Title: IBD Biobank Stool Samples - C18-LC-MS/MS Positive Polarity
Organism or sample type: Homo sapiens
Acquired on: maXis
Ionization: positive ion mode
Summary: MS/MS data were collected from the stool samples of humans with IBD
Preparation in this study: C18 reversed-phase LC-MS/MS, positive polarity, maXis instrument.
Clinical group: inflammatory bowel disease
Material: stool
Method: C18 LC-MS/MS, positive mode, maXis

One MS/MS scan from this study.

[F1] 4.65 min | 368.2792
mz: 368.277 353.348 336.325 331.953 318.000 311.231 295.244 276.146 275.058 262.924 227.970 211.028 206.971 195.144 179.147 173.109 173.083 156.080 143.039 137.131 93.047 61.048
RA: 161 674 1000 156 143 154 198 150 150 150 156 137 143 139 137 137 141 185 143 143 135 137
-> Small ions: 156.080 C11H10N+, 137.131 C10H17+. Formula: undetermined. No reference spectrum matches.
